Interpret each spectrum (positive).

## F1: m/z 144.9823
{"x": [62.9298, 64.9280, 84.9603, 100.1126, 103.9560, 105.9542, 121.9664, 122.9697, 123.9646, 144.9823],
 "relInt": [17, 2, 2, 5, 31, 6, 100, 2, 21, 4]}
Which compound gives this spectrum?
Reads as inorganic or metal-containing ion. Elutes at 279 s.

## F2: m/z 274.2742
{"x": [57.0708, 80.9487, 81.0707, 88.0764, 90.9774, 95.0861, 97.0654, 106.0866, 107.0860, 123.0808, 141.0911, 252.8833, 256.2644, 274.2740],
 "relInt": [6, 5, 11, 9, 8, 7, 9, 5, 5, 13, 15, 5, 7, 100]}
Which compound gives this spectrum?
The ion is C16H36NO2+. Elutes at 279 s.

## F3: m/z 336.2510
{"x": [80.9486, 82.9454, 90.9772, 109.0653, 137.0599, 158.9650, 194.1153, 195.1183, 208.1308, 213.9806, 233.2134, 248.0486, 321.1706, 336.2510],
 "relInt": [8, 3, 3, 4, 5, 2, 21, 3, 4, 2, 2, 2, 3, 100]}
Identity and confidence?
The ion is C18H35NNaO3+. This scan alone may not settle the call. Elutes at 279 s.
Peak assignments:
- 109.0653 C7H9O+
- 137.0599 C8H9O2+ (loss of C10H26NNaO)
- 194.1153 C9H17NNaO2+ (loss of C9H18O)
- 208.1308 C10H19NNaO2+ (loss of C8H16O)
- 336.2510 precursor
Possible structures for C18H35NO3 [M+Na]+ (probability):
- N-palmitoylglycine, CCCCCCCCCCCCCCCC(=O)NCC(=O)O (0.13)
- 2-(dodecanoylamino)-4-methylpentanoic acid, CCCCCCCCCCCC(=O)NC(CC(C)C)C(=O)O (0.03)
- GABA-C14:0, CCCCCCCCCCCCCC(=O)NCCCC(=O)O (0.03)
- none of these (0.81)

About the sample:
Sample origin: Homo sapiens
MS platform: Q Exactive
Study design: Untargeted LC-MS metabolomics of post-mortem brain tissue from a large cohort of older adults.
Material: brain tissue
Data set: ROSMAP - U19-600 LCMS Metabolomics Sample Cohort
